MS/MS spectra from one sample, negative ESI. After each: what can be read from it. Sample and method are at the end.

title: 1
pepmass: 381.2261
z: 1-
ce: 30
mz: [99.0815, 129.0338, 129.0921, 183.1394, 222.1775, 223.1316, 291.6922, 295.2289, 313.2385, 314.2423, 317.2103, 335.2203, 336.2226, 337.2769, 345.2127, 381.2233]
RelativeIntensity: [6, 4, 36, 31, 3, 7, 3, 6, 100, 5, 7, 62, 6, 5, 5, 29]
Best ion formula, uncertain: C19H34NaO6-. Another ion of the same compound would help confirm this. tR 765 s.
Assigned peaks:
- 99.0815: C6H11O-
- 129.0338: C9H5O-
- 129.0921: C7H13O2-
- 183.1394: C11H19O2-
- 223.1316: C11H20NaO3-
- 313.2385: C18H33O4- (loss of CHNaO2)
- 317.2103: C18H30NaO3- (loss of CH2O2 + H2O)
- 335.2203: C18H32NaO4- (loss of CH2O2)
- 381.2233: C19H34NaO6- precursor

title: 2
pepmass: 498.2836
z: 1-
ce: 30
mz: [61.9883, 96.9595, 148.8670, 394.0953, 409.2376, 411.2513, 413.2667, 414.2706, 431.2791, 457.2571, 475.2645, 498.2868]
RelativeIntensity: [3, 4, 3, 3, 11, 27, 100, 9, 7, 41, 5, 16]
Best ion formula, uncertain: C22H45NO9P-. tR 758 s.
Assigned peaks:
- 409.2376: C22H36NO4P-•
- 411.2513: C19H40O7P- (loss of C3H5NO2)
- 413.2667: C19H42O7P- (loss of C3H3NO2)
- 457.2571: C20H42O9P- (loss of C2H3N)
- 498.2868: C22H45NO9P- precursor
Ranked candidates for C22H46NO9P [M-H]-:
- 1-(2-methoxy-pentadecanyl)-glycero-3-phosphoserine, CCCCCCCCCCCCCC(COCC(O)COP(=O)(O)OCC(N)C(=O)O)OC 6%
- COC(CCCCCCCCCCC(C)C)COCC(O)COP(=O)(O)OCC(N)C(=O)O 4%
- not listed 90%

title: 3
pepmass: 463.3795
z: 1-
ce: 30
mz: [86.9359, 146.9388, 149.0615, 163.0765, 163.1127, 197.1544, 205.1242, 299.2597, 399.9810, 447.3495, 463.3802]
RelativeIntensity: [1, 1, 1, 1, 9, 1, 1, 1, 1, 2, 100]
Best ion formula, uncertain: C29H51O4-. tR 797 s.
Assigned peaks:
- 149.0615: C9H9O2-
- 163.0765: C10H11O2-
- 163.1127: C11H15O-
- 197.1544: C12H21O2-
- 299.2597: C18H35O3-
- 463.3802: C29H51O4- precursor
Ranked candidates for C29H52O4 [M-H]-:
- Cc1c(C)c(O)c(CCC(C)(O)CCCC(C)CCCC(C)CCCC(C)(C)O)c(C)c1O 12%
- not listed 88%

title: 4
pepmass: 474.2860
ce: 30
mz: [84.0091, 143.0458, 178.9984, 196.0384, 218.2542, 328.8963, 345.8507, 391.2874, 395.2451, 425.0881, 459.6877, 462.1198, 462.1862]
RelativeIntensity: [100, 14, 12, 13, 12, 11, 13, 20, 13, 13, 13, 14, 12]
Best ion formula, uncertain: C27H40NO6-. tR 790 s.
Assigned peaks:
- 84.0091: C3H2NO2-
- 196.0384: C9H8O5-•
- 395.2451: C25H33NO3-•

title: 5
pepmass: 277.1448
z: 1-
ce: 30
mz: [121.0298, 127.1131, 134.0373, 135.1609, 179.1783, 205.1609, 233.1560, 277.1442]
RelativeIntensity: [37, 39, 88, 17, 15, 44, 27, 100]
Ion C16H21O4-, likely [M-H]- of C16H22O4; structure open. tR 793 s.
Assigned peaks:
- 121.0298: C7H5O2-
- 127.1131: C8H15O-
- 134.0373: C8H6O2-•
- 277.1442: C16H21O4- precursor
Ranked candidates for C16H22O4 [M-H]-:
- MEHP, CCCCC(CC)COC(=O)c1ccccc1C(=O)O 30%
- Octyl hydrogen phthalate, CCCCCCCCOC(=O)c1ccccc1C(=O)O 11%
- not listed 59%

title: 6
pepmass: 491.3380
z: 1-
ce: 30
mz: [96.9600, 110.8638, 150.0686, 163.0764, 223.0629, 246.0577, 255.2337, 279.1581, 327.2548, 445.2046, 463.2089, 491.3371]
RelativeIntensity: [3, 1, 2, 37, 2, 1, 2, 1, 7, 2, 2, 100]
Ion C29H47O6-, likely [M-H]- of C29H48O6; structure open. Class: Prenol lipids. tR 795 s.
Assigned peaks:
- 163.0764: C10H11O2-
- 255.2337: C16H31O2-
- 327.2548: C19H35O4-
- 491.3371: C29H47O6- precursor

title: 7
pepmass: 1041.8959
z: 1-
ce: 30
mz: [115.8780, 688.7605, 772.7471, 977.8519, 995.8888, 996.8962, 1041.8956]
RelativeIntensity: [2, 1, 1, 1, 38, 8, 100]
Best ion formula, uncertain: C61H122N2O8P-. tR 785 s.
Assigned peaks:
- 995.8888: C60H120N2O6P- (loss of CH2O2)
- 1041.8956: C61H122N2O8P- precursor

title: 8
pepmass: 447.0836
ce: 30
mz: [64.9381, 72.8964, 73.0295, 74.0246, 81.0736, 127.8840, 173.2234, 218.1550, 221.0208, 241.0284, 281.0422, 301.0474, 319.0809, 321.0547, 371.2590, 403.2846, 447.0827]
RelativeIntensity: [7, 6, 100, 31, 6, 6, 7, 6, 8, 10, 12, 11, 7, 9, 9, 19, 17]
No confident formula. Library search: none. tR 745 s.

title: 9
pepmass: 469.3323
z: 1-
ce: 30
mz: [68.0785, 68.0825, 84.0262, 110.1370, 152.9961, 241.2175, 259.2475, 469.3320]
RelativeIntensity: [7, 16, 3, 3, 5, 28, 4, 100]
Composition C30H45O4-; not identified further. tR 803 s.

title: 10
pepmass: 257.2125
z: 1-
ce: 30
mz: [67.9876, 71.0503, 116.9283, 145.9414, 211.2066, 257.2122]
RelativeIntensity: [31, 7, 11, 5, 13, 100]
Best ion formula, uncertain: C15H29O3-. tR 802 s.

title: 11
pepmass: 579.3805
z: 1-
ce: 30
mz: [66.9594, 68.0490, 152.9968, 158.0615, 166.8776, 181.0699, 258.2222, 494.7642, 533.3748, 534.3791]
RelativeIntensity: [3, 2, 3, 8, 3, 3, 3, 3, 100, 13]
Best ion formula, uncertain: C35H51N2O5-. tR 803 s.
Assigned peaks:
- 158.0615: C10H8NO-
- 533.3748: C34H49N2O3- (loss of CH2O2)

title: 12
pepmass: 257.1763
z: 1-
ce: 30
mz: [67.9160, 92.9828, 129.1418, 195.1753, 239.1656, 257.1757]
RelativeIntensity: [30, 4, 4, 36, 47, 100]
[M-H]- of C14H26O4; a weak lead is Tetradecanedioic acid, O=C(O)CCCCCCCCCCCCC(=O)O or something close to it. tR 746 s.
Assigned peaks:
- 195.1753: C13H23O- (loss of CH2O3)
- 239.1656: C14H23O3- (loss of H2O)
- 257.1757: C14H25O4- precursor
Ranked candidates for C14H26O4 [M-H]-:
- Tetradecanedioic acid, O=C(O)CCCCCCCCCCCCC(=O)O 35%
- 3,8-dimethyldodecanedioic acid, CC(CCCCC(C)CC(=O)O)CCCC(=O)O 5%
- not listed 60%

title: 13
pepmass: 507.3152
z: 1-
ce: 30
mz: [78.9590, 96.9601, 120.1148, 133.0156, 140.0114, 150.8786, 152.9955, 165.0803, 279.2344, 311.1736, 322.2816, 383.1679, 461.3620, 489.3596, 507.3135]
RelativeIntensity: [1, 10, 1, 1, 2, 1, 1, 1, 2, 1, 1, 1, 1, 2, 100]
Ion C29H47O5S-, likely [M-H]- of C29H48O5S; structure open. A better scan would help confirm this. tR 816 s.
Assigned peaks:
- 96.9601: HO4S-
- 140.0114: C6H4O4-•
- 507.3135: C29H47O5S- precursor

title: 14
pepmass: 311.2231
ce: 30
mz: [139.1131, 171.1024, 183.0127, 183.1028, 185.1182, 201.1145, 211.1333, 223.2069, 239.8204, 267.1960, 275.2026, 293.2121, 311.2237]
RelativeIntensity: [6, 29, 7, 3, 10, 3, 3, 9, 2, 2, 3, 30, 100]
Ion C18H31O4-, likely [M-H]- of C18H32O4; structure open. tR 767 s.
Assigned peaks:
- 139.1131: C9H15O-
- 171.1024: C9H15O3-
- 183.1028: C10H15O3-
- 185.1182: C10H17O3-
- 211.1333: C12H19O3-
- 223.2069: C15H27O- (loss of C3H4O3)
- 267.1960: C16H27O3- (loss of C2H4O)
- 293.2121: C18H29O3- (loss of H2O)
- 311.2237: C18H31O4- precursor
Ranked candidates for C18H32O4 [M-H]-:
- CCCCCC1OC1CC1OC1CCCCCCCC(=O)O 18%
- not listed 82%

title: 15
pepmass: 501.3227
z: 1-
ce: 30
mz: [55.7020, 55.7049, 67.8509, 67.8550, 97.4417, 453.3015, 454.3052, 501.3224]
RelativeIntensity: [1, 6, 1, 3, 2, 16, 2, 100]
Ion C30H45O6-, likely [M-H]- of C30H46O6; structure open. tR 753 s.
Assigned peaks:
- 453.3015: C29H41O4- (loss of CH4O2)
- 501.3224: C30H45O6- precursor

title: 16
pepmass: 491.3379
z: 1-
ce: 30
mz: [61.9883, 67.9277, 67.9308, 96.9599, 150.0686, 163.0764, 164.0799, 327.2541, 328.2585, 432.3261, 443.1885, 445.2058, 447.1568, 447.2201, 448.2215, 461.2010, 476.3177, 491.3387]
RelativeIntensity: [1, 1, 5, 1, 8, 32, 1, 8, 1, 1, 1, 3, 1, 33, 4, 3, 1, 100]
Best ion formula, uncertain: C29H47O6-. tR 758 s.
Assigned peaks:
- 150.0686: C9H10O2-•
- 163.0764: C10H11O2-
- 327.2541: C19H35O4-
- 491.3387: C29H47O6- precursor

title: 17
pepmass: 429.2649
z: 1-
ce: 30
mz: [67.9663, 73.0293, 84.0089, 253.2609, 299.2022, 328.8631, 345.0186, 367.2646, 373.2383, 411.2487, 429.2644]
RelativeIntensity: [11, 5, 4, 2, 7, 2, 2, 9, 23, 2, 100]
Ion C26H37O5-, likely [M-H]- of C26H38O5; structure open. tR 757 s.
Assigned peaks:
- 73.0293: C3H5O2-
- 299.2022: C20H27O2-
- 367.2646: C25H35O2- (loss of CH2O3)
- 373.2383: C23H33O4- (loss of C3H4O)
- 429.2644: C26H37O5- precursor

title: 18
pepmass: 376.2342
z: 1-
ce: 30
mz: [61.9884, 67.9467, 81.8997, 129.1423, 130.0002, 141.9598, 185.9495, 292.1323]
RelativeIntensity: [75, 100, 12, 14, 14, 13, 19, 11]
Composition C18H34NO7-; not identified further. A better scan would help confirm this. Much of the strong signal is not assigned to this ion. tR 766 s.

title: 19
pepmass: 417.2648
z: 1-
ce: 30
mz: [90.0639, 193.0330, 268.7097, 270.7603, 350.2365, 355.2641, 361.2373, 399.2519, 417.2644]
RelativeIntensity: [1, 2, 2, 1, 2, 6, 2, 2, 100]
Composition C25H37O5-; not identified further. tR 769 s.

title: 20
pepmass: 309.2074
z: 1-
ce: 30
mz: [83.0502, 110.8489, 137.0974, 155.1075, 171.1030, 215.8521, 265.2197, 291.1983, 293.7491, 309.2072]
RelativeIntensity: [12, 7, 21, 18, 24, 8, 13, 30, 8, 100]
Composition C18H29O4-; not identified further. A better scan would help confirm this. tR 786 s.
Assigned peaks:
- 83.0502: C5H7O-
- 137.0974: C9H13O-
- 155.1075: C9H15O2-
- 171.1030: C9H15O3-
- 309.2072: C18H29O4- precursor

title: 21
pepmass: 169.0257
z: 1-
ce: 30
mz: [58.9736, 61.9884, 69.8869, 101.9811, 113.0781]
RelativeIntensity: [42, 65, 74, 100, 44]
Best ion formula, uncertain: C6H5N2O4-. Much of the strong signal is not assigned to this ion. tR 818 s.

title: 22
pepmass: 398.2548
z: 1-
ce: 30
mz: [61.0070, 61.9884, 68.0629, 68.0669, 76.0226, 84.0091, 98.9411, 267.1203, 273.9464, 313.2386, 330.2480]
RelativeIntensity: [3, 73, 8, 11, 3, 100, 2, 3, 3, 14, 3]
Tentative formulas, best first: C21H36NO6-, score 0.87. If C21H36NO6-: assigned ions: 313.2386 C18H33O4-, 84.0091 C3H2NO2-. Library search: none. tR 765 s.

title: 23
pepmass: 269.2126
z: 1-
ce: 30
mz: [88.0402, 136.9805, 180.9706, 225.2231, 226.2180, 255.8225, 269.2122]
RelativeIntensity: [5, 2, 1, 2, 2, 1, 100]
Ion C16H29O3-, likely [M-H]- of C16H30O3; structure open. tR 809 s.

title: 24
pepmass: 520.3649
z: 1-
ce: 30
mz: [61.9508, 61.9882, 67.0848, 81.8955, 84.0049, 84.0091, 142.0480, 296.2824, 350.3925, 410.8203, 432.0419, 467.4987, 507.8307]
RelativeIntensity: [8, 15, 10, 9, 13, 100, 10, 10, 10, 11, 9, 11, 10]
Tentative formulas, best first: C30H50NO6-, score 0.53. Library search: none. tR 811 s.

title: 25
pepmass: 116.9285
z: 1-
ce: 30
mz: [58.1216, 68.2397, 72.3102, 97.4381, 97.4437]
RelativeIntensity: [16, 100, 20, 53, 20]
Reads as inorganic or metal-containing ion. A better scan would help confirm this. tR 766 s.

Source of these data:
Acquired on: Thermo Scientific Q Exactive Plus
